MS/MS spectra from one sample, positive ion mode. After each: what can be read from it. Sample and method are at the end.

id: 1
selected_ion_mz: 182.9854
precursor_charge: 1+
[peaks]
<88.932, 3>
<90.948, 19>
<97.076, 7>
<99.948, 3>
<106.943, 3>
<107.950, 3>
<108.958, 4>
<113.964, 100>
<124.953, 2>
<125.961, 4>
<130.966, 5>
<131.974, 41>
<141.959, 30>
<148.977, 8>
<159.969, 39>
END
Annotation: Reads as inorganic or metal-containing ion. (p = 0.80). Elutes at 1.7 min.

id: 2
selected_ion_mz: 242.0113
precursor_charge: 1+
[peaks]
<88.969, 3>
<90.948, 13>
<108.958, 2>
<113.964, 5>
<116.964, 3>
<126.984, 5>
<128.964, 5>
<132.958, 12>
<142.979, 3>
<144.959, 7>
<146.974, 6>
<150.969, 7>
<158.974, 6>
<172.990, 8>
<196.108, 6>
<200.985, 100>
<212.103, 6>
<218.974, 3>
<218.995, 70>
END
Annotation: Reads as inorganic or metal-containing ion. (p = 0.80). Elutes at 0.9 min.

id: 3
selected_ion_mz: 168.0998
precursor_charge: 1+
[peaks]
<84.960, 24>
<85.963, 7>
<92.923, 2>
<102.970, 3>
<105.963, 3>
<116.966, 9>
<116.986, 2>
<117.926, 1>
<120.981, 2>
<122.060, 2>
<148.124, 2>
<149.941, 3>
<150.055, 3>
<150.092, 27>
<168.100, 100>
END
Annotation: Composition C7H15NNaO2+; not identified further. Another ion of the same compound would help confirm this. Elutes at 2.8 min.

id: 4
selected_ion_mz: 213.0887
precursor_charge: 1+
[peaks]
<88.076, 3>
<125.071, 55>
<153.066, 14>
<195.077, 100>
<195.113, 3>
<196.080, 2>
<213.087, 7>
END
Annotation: Small ions: 153.066 C7H9N2O2+, 125.071 C6H9N2O+. Elutes at 1.3 min.

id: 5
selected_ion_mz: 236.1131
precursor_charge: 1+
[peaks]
<117.055, 2>
<159.065, 100> <C7H11O4+ loss of C2H7NO2>
<192.053, 11>
END
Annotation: Tentatively triacetin, CC(=O)OCC(COC(C)=O)OC(C)=O or a related isomer (C9H14O6, [M+NH4]+). (p = 0.61). Elutes at 2.6 min.
Structure candidates for C9H14O6 [M+NH4]+, most likely first: triacetin, CC(=O)OCC(COC(C)=O)OC(C)=O (48%) | something else (52%)

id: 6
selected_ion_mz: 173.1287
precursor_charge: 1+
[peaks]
<90.903, 6>
<113.107, 6> <C6H13N2+ loss of C2H4O2>
<114.091, 100> <C6H12NO+ from *CCCCNC(C)=O>
<122.019, 2>
<131.118, 54> <C6H15N2O+ loss of C2H2O>
<131.929, 5>
<149.940, 14>
<149.961, 3>
<173.129, 12> <C8H17N2O2+ (precursor)>
END
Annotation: Likely N-(4-acetamidobutyl)acetamide, CC(=O)NCCCCNC(C)=O (C8H16N2O2, [M+H]+). Class: Carboxylic acids and derivatives. (p = 0.76). Elutes at 2.2 min.
Structure candidates for C8H16N2O2 [M+H]+, most likely first: N-(4-acetamidobutyl)acetamide, CC(=O)NCCCCNC(C)=O (76%) | something else (24%)

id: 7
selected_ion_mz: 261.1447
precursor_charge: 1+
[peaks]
<86.060, 23> <C4H8NO+>
<95.049, 8> <C6H7O+>
<109.076, 11> <C6H9N2+>
<113.060, 38> <C6H9O2+ from *C(=O)C=C(C)CCO>
<114.055, 38> <C5H8NO2+>
<116.070, 22> <C5H10NO2+ from *CCCC(N)C(=O)O>
<125.023, 4>
<131.082, 100> <C5H11N2O2+>
<132.065, 9> <C5H10NO3+>
<149.092, 20> <C5H13N2O3+ from *N(O)CCCC(N)C(=O)O>
<158.117, 3>
<237.908, 2>
<243.080, 17>
<261.145, 9> <C11H21N2O5+ (precursor)>
END
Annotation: Likely CC(=CC(=O)N(O)CCCC(N)C(=O)O)CCO (C11H20N2O5, [M+H]+). Class: Carboxylic acids and derivatives. (p = 0.75). Elutes at 1.8 min.
Structure candidates for C11H20N2O5 [M+H]+, most likely first: CC(=CC(=O)N(O)CCCC(N)C(=O)O)CCO (75%) | something else (25%)

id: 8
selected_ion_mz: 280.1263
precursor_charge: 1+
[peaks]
<84.960, 1>
<85.969, 1>
<96.010, 1>
<104.107, 1> <C5H14NO+>
<134.032, 3> <C4H5N3NaO+>
<137.069, 6> <C5H10N2NaO+>
<218.090, 2> <C9H13N3NaO2+ loss of C2H6O2>
<221.019, 1>
<236.101, 21> <C9H15N3NaO3+ loss of C2H4O>
<257.046, 1>
<262.116, 10> <C11H17N3NaO3+ loss of H2O>
<280.127, 100> <C11H19N3NaO4+ (precursor)>
END
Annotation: Ion formula probably C11H19N3NaO4+. Class: Carboxylic acids and derivatives. (p = 0.60). Elutes at 1.2 min.
Structure candidates for C11H19N3O4 [M+Na]+, most likely first: CC(=O)NC(C(=O)N1CCCC1C(N)=O)C(C)O (in silico) (14%) | something else (86%)

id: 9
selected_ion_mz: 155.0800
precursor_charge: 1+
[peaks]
<82.065, 5> <C5H8N+ loss of C2H3NO2>
<90.948, 2>
<95.060, 4> <C5H7N2+ loss of C2H4O2>
<99.092, 4> <C5H11N2+ loss of C2O2>
<109.101, 1>
<111.020, 1>
<113.964, 10>
<127.087, 15> <C6H11N2O+ loss of CO>
<131.974, 4>
<137.071, 9> <C7H9N2O+ loss of H2O>
<155.082, 100> <C7H11N2O2+ (precursor)>
END
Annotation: C7H11N2O2+; most likely C7H10N2O2 as [M+H]+. No structure assigned. (p = 0.85). Elutes at 1.1 min.

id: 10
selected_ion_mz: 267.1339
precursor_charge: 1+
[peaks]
<84.081, 24> <C5H10N+>
<84.960, 1>
<85.065, 3> <C5H9O+>
<86.096, 2> <C5H12N+>
<96.044, 10> <C5H6NO+>
<110.096, 2> <C7H12N+>
<122.071, 1>
<126.091, 9> <C7H12NO+>
<130.086, 18> <C6H12NO2+>
<154.086, 2> <C8H12NO2+>
<172.097, 5> <C8H14NO3+ loss of C5H5NO>
<179.118, 1>
<180.102, 1>
<192.910, 2>
<220.907, 1>
<225.123, 2> <C11H17N2O3+ loss of C2H2O>
<235.071, 6>
<235.108, 1>
<248.901, 3>
<249.124, 1>
<267.134, 100> <C13H19N2O4+ (precursor)>
END
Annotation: C13H19N2O4+; most likely C13H18N2O4 as [M+H]+. No structure assigned. Class: Carboxylic acids and derivatives. (p = 0.70). Elutes at 1.3 min.
Structure candidates for C13H18N2O4 [M+H]+, most likely first: CC(=O)NC(CCCCn1ccc(=O)cc1)C(=O)O (in silico) (12%) | CC(=O)NC(CCCC[n+]1cccc(O)c1)C(=O)[O-] (in silico) (3%) | something else (85%)

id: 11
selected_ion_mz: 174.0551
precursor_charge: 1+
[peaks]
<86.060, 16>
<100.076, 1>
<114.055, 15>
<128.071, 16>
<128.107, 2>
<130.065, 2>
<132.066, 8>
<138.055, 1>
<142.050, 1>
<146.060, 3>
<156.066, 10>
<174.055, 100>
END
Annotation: C10H8NO2+; most likely C10H7NO2 as [M+H]+. No structure assigned. Elutes at 1.0 min.

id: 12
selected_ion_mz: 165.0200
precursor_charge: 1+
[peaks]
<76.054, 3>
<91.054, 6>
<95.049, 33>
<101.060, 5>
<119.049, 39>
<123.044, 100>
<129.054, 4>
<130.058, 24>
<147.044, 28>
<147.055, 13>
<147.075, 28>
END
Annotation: No confident match or formula. Elutes at 0.9 min.

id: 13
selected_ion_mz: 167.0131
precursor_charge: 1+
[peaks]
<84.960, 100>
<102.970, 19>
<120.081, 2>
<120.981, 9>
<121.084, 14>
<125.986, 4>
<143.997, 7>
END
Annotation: Reads as inorganic or metal-containing ion. (p = 0.80). Elutes at 1.7 min.

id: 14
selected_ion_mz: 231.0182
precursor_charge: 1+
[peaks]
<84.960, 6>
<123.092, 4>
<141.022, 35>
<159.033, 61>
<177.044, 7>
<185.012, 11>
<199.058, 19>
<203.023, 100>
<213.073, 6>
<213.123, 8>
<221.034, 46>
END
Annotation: Probably not a sample metabolite as such: calcium adduct ion, CaC7H11O6+. (p = 0.60). Elutes at 1.0 min.

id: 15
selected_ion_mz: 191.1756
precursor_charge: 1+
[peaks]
<86.097, 27> <C5H12N+>
<104.107, 8> <C5H14NO+ loss of C4H9NO>
<128.107, 55> <C7H14NO+ loss of C2H9NO>
<146.118, 100> <C7H16NO2+ loss of C2H7N>
<149.940, 7>
<167.978, 2>
END
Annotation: C9H23N2O2+; most likely C9H19NO2 as [M+NH4]+. No structure assigned. (p = 0.84). Elutes at 2.6 min.
Structure candidates for C9H19NO2 [M+NH4]+, most likely first: N-(5-hydroxypentyl)butanamide, CCCC(=O)NCCCCCO (43%) | something else (57%)

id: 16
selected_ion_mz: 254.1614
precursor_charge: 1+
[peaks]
<125.071, 2>
<167.118, 6> <C9H15N2O+ loss of C2H5N3O>
<194.129, 12> <C10H16N3O+ loss of CH4N2O>
<195.113, 92> <C10H15N2O2+ loss of CH5N3>
<237.135, 6> <C11H17N4O2+ loss of NH3>
<254.161, 100> <C11H20N5O2+ (precursor)>
END
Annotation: Tentatively Verpacamide A, NC(N)=NCCCC1NC(=O)C2CCCN2C1=O or a related isomer (C11H19N5O2, [M+H]+). Class: Carboxylic acids and derivatives. (p = 0.60). Elutes at 2.4 min.
Structure candidates for C11H19N5O2 [M+H]+, most likely first: Verpacamide A, NC(N)=NCCCC1NC(=O)C2CCCN2C1=O (60%) | something else (40%)

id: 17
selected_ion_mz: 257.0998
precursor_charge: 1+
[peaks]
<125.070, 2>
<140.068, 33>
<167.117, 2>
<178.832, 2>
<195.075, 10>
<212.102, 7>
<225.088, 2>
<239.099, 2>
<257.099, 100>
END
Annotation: Composition C10H18NaO6+; not identified further. Another ion of the same compound would help confirm this. Elutes at 1.0 min.

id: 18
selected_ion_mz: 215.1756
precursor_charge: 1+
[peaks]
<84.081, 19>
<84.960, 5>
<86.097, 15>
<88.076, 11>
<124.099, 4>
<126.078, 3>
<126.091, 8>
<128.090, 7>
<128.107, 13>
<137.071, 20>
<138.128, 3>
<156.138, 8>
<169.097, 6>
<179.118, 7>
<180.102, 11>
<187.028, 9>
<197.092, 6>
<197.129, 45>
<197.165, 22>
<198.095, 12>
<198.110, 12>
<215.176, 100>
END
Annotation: C11H23N2O2+; most likely C11H22N2O2 as [M+H]+. No structure assigned. Elutes at 1.3 min.

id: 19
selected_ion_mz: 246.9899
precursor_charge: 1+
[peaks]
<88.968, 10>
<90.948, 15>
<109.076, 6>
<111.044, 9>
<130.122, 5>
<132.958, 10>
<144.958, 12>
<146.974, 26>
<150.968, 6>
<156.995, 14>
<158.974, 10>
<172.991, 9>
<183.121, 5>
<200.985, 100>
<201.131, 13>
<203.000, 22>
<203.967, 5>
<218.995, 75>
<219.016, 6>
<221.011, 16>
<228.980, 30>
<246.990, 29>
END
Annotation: Probably not a sample metabolite as such: iron adduct ion, FeC7H11O6+. (p = 0.82). Elutes at 1.0 min.

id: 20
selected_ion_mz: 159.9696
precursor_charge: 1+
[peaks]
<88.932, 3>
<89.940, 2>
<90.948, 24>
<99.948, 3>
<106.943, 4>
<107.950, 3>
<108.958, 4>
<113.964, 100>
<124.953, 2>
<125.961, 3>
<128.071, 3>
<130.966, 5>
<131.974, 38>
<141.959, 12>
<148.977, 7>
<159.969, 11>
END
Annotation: Reads as inorganic or metal-containing ion. (p = 0.80). Elutes at 1.5 min.

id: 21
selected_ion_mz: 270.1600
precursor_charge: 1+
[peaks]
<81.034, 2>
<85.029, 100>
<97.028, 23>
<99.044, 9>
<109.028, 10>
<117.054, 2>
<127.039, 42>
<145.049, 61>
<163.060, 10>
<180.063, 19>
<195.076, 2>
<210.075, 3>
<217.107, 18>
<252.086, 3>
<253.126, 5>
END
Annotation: Unknown. Elutes at 1.2 min.

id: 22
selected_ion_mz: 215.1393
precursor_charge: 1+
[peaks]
<82.065, 6> <C5H8N+>
<84.960, 6>
<85.040, 8> <C3H5N2O+>
<86.097, 8> <C5H12N+>
<99.092, 18> <C5H11N2+>
<113.035, 2>
<125.071, 17> <C6H9N2O+ loss of C4H10O2>
<127.087, 97> <C6H11N2O+ loss of C4H8O2>
<141.102, 23> <C7H13N2O+ loss of C3H6O2>
<141.139, 7> <C8H17N2+ loss of C2H2O3>
<152.071, 7> <C8H10NO2+ loss of C2H9NO>
<155.082, 22> <C7H11N2O2+ loss of C3H8O>
<169.061, 49>
<169.134, 34> <C9H17N2O+ loss of CH2O2>
<197.092, 100>
<197.129, 24> <C10H17N2O2+ loss of H2O>
<198.112, 6> <C10H16NO3+ loss of NH3>
<215.139, 21> <C10H19N2O3+ (precursor)>
END
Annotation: C10H19N2O3+; most likely C10H18N2O3 as [M+H]+. No structure assigned. (p = 0.96). Elutes at 2.7 min.

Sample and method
Organism: Fusarium culmorum
Instrument: Q-Exactive
Preparation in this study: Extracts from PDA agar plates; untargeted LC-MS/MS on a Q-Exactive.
Run details: medium: PDA agar; treatment: monoculture
Data set: Fusarium - Serratia Interaction
Repository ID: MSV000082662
